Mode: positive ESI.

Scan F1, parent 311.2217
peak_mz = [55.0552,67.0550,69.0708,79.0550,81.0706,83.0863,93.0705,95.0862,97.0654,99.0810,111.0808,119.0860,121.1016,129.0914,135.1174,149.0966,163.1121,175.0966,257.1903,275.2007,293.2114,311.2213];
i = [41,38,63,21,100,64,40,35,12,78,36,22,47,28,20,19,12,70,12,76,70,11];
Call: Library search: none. No confident formula. Small ions: 163.1121 C11H15O+, 149.0966 C10H13O+, 135.1174 C10H15+, 129.0914 C7H13O2+, 121.1016 C9H13+, 119.0860 C9H11+, 111.0808 C7H11O+, 99.0810 C6H11O+, 97.0654 C6H9O+, 95.0862 C7H11+, 93.0705 C7H9+. RT = 189 s

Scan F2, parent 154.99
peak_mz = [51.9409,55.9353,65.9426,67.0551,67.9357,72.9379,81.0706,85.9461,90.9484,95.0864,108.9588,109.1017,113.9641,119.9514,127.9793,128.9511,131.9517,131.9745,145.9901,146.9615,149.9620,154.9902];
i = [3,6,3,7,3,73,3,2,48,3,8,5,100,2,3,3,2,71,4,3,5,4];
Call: Likely inorganic or metal-containing ion. Estimated probability 0.80. RT = 189 s

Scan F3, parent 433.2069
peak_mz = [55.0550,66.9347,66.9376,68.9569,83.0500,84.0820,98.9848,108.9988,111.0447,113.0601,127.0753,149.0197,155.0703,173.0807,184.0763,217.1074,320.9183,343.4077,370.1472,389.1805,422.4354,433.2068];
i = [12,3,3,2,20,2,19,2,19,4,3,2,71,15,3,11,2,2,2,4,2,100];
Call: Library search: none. No confident formula. Small ions: 155.0703 C8H11O3+, 113.0601 C6H9O2+, 111.0447 C6H7O2+. RT = 190 s

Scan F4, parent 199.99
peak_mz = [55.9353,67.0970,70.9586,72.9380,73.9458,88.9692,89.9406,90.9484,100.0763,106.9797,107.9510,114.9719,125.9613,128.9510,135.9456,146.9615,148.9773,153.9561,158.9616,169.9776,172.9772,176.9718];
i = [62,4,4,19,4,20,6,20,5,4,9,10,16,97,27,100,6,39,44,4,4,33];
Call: Likely inorganic or metal-containing ion. Estimated probability 0.80. RT = 190 s

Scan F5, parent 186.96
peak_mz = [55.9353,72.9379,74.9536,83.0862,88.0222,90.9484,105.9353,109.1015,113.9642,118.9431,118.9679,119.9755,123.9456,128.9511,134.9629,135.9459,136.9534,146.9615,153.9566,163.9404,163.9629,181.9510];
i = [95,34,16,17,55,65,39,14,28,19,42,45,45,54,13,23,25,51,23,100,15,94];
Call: Likely inorganic or metal-containing ion. Estimated probability 0.80. RT = 190 s

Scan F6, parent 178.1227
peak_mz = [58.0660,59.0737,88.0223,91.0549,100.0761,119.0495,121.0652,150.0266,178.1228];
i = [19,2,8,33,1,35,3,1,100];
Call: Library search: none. No confident formula. Small ions: 121.0652 C8H9O+, 91.0549 C7H7+. RT = 191 s

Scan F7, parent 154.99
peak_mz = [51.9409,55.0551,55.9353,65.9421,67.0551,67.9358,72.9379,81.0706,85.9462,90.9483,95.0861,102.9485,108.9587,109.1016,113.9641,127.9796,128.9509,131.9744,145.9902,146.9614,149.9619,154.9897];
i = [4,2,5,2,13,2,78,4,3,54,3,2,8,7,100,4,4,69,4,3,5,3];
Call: Likely inorganic or metal-containing ion. Estimated probability 0.80. RT = 192 s

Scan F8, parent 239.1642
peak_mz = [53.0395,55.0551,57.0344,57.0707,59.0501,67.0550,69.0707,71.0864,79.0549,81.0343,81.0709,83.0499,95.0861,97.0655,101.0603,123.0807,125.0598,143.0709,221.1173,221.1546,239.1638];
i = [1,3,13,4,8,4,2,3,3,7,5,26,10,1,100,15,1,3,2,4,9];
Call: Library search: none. No confident formula. Small ions: 123.0807 C8H11O+, 101.0603 C5H9O2+, 95.0861 C7H11+. RT = 192 s

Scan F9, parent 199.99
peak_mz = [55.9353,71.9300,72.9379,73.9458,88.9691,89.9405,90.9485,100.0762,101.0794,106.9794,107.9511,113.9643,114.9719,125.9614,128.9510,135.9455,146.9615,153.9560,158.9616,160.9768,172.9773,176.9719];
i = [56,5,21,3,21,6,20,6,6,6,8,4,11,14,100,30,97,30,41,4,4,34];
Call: Likely inorganic or metal-containing ion. Estimated probability 0.80. RT = 192 s

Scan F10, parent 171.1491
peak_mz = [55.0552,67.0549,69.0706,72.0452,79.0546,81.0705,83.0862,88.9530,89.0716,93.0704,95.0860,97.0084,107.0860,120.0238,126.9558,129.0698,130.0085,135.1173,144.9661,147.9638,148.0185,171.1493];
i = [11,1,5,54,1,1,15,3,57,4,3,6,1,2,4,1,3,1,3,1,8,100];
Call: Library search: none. No confident formula. Small ions: 95.0860 C7H11+, 89.0716 C3H9N2O+. RT = 193 s

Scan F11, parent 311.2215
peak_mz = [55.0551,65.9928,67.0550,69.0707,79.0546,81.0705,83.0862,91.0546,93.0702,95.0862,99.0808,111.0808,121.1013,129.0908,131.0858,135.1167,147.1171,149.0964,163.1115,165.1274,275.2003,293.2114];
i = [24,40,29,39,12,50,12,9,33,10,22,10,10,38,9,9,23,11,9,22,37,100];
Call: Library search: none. No confident formula. Small ions: 165.1274 C11H17O+, 149.0964 C10H13O+, 147.1171 C11H15+, 135.1167 C10H15+, 129.0908 C7H13O2+, 121.1013 C9H13+, 111.0808 C7H11O+, 99.0808 C6H11O+, 93.0702 C7H9+, 91.0546 C7H7+, 81.0705 C6H9+, 79.0546 C6H7+. RT = 194 s

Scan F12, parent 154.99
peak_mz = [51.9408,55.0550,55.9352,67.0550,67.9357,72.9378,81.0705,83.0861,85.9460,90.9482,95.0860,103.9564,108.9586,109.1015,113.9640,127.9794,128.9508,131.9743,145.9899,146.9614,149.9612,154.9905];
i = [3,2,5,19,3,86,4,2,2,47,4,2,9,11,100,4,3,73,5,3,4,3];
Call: Likely inorganic or metal-containing ion. Estimated probability 0.80. RT = 194 s

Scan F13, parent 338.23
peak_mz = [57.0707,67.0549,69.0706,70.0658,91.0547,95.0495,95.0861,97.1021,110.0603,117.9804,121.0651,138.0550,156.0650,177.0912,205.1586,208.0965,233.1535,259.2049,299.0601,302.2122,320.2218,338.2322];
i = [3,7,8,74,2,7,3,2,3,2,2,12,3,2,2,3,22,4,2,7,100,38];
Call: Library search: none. No confident formula. Small ions: 138.0550 C7H8NO2+, 95.0495 C6H7O+. RT = 194 s

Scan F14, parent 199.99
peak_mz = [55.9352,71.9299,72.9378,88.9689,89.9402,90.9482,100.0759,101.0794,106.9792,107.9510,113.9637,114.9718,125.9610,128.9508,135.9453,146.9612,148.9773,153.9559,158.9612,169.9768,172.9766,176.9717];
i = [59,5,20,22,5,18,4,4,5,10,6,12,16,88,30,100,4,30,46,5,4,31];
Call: Likely inorganic or metal-containing ion. Estimated probability 0.80. RT = 194 s

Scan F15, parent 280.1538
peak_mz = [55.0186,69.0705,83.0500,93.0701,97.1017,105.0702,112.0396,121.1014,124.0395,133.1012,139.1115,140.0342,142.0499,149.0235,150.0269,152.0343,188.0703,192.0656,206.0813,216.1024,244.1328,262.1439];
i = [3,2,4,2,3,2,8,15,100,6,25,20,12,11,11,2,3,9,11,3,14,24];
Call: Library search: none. No confident formula. Small ions: 142.0499 C6H8NO3+, 140.0342 C6H6NO3+, 133.1012 C10H13+, 124.0395 C6H6NO2+, 121.1014 C9H13+, 112.0396 C5H6NO2+. RT = 195 s

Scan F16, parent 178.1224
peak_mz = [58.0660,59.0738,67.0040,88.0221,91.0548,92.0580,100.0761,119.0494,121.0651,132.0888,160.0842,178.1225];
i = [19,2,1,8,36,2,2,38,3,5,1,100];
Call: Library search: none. No confident formula. Small ions: 121.0651 C8H9O+, 91.0548 C7H7+. RT = 195 s

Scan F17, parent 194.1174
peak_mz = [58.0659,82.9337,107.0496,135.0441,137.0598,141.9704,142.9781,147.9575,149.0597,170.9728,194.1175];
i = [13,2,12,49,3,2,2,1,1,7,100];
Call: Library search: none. No confident formula. Small ions: 107.0496 C7H7O+. RT = 195 s

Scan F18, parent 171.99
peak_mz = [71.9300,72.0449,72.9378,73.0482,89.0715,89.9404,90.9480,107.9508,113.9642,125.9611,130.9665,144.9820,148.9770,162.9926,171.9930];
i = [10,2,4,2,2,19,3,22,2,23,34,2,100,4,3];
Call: Likely inorganic or metal-containing ion. Estimated probability 0.80. RT = 195 s

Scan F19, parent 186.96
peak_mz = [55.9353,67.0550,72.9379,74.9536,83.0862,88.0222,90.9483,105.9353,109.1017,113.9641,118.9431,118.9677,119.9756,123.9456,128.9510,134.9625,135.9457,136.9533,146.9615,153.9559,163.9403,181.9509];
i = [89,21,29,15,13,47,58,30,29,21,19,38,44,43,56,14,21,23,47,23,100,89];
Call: Likely inorganic or metal-containing ion. Estimated probability 0.80. RT = 196 s

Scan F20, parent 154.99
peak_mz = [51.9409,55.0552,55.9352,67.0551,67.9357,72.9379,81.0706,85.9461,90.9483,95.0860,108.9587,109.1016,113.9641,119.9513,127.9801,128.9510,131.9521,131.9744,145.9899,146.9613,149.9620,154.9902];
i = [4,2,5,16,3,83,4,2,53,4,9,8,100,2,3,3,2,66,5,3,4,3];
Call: Likely inorganic or metal-containing ion. Estimated probability 0.80. RT = 196 s

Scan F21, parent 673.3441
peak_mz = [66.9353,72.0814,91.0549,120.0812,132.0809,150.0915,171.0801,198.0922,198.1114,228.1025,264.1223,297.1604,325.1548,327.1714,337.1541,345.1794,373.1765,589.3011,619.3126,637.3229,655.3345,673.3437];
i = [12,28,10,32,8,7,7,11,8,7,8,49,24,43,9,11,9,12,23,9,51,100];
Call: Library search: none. No confident formula. Small ions: 150.0915 C9H12NO+, 132.0809 C9H10N+, 120.0812 C8H10N+, 72.0814 C4H10N+. RT = 197 s

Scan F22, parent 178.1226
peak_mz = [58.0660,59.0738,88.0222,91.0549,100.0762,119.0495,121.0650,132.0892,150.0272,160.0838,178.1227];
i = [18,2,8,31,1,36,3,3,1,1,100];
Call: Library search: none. No confident formula. Small ions: 121.0650 C8H9O+, 91.0549 C7H7+. RT = 197 s

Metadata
Organism: Penicillium commune
Instrument: Q Exactive Plus
Preparation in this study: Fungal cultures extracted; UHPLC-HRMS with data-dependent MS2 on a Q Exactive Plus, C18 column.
Method: UHPLC-HRMS ddMS2 C18 Q Exactive Plus
Title: environmental fungi dataset 01
MassIVE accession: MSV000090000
